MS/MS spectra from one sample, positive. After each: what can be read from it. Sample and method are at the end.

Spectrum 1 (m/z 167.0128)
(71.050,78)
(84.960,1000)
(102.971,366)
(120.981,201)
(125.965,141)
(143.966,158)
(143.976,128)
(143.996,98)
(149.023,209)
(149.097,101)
Reads as inorganic or metal-containing ion. RT = 12.2 min

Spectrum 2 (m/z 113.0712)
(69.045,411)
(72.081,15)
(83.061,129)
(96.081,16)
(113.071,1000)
Tentatively OCCn1ccnc1 (C5H8N2O, [M+H]+). RT = 11.7 min.
Ranked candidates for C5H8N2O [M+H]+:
OCCn1ccnc1 (58%)
none of these (42%)
Peak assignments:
m/z 69.045 C3H5N2+
m/z 83.061 C4H7N2+
m/z 113.071 C5H9N2O+ (precursor)

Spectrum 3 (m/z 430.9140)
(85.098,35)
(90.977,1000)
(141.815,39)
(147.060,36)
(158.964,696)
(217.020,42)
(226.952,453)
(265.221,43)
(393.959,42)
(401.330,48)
Probably not a sample metabolite as such: salt cluster ion, C6H6O12Na7+. RT = 11.2 min

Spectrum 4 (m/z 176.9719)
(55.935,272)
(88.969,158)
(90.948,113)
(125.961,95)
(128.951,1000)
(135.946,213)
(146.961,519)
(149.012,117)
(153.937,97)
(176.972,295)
Reads as inorganic or metal-containing ion. RT = 12.0 min

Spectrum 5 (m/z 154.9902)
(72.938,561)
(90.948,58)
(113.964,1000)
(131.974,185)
Reads as inorganic or metal-containing ion. RT = 12.0 min

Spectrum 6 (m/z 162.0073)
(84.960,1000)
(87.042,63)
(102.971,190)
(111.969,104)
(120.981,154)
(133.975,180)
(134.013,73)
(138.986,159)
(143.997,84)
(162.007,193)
Reads as inorganic or metal-containing ion. This scan alone may not settle the call. RT = 12.2 min

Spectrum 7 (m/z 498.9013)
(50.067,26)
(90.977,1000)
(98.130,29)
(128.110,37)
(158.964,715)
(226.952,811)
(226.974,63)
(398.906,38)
Probably not a sample metabolite as such: salt cluster ion, C7H3O10F6Na6+. RT = 11.7 min

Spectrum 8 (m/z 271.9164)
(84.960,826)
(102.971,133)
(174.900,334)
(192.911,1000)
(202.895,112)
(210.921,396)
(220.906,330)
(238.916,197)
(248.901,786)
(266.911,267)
Reads as inorganic or metal-containing ion. RT = 12.0 min

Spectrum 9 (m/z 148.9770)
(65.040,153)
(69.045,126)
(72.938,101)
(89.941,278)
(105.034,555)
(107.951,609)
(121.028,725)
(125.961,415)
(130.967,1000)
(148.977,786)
Reads as inorganic or metal-containing ion. RT = 12.0 min

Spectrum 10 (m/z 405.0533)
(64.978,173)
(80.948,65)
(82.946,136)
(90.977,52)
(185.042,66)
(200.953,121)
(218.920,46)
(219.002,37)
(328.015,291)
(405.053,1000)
Reads as inorganic or metal-containing ion. RT = 11.7 min

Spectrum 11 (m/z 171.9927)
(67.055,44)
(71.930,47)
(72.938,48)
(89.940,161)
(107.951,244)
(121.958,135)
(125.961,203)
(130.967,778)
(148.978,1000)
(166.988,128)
Reads as inorganic or metal-containing ion. RT = 12.0 min

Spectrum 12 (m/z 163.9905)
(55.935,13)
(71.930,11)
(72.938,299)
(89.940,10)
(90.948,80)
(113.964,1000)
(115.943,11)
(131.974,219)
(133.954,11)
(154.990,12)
Reads as inorganic or metal-containing ion. RT = 11.9 min

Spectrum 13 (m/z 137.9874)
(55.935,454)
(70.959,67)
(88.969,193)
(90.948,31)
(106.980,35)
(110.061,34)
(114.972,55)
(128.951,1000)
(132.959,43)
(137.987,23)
Reads as inorganic or metal-containing ion. RT = 12.2 min

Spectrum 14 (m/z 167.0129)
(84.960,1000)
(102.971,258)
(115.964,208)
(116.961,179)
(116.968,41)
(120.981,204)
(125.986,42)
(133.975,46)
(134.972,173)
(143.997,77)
Reads as inorganic or metal-containing ion. RT = 11.9 min

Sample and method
Mass spectrometer: Q Exactive
Dose: 10 ug/ml
Project: samples run for paper
